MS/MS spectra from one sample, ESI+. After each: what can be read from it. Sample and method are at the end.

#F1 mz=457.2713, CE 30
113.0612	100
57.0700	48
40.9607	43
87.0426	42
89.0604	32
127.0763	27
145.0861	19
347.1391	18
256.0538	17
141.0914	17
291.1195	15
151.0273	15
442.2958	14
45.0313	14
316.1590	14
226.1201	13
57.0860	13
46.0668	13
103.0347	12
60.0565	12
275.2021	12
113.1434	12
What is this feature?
Low-mass fragments fit 145.0861 C7H13O3+, 141.0914 C8H13O2+, 57.0700 C4H9+. Formula: undetermined. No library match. It comes off at 9.3 min.

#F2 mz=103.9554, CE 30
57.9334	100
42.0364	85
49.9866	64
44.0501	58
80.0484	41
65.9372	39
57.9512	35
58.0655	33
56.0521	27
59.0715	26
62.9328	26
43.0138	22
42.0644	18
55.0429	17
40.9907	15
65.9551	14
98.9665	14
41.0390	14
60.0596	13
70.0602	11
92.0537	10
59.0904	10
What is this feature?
Precursor loses CH2O2 to 57.9512. Formula: undetermined. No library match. It comes off at 9.5 min.

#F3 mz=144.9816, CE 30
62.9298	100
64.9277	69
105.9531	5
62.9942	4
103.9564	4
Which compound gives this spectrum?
Likely inorganic or metal-containing ion. It comes off at 9.4 min.

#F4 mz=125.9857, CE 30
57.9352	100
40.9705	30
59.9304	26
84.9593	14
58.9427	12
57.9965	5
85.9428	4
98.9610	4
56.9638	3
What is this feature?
Likely inorganic or metal-containing ion. It comes off at 9.6 min.

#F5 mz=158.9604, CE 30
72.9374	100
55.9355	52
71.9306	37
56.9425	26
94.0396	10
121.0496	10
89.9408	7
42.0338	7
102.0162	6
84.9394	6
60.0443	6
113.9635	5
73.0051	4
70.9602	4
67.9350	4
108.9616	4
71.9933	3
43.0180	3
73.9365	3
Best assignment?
Likely inorganic or metal-containing ion. It comes off at 9.7 min.

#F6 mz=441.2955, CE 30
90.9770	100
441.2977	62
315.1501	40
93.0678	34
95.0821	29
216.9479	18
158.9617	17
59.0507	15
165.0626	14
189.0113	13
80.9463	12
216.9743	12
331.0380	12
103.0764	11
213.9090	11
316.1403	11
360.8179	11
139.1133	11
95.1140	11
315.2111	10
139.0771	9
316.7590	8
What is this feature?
Ion formula C26H42NaO4+; adduct and structure open. Another ion of the same compound would help confirm this. Some main peaks are unassigned, so the spectrum may be mixed. It comes off at 9.5 min.

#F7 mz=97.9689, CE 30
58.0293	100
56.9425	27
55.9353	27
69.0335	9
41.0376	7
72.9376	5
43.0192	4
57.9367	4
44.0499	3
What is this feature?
Formula: undetermined. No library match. It comes off at 9.7 min.

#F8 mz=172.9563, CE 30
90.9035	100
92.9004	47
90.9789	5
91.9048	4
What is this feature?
Likely inorganic or metal-containing ion. It comes off at 9.8 min.

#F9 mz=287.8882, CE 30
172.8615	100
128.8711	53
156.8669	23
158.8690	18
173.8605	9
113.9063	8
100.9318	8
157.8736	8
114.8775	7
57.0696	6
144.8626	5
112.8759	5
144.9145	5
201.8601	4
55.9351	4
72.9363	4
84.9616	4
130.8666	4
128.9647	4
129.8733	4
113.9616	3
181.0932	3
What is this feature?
Likely inorganic or metal-containing ion. It comes off at 9.7 min.

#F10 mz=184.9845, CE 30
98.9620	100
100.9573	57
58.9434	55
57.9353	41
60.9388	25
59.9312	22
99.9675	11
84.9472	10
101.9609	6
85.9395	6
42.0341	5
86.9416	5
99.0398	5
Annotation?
Likely inorganic or metal-containing ion. It comes off at 9.4 min.

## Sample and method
Acquired on: Agilent 6530 QTOF
Study design: Male mice were fed a low-fat diet, a high-fat diet, or a high-fat diet followed by reversal to low-fat diet. Serum metabolomes and lipidomes were profiled to test whether obesity and weight loss cause reversible metabolic changes.
Sample: method: metabolomics, positive mode, reversed phase C18, Agilent 6530 QTOF; run type: pooled QC; chromatography: Reversed phase; Agilent ZORBAX Eclipse Plus C18 (50 x 2.1mm,1.8um); material: Blood (serum)
Data set: A multi-omic census reveals obesity-associated microRNA miR-let-7 as novel instigator of adipose mitochondrial dysfunction and of intergenerational metabolic decline.
Repository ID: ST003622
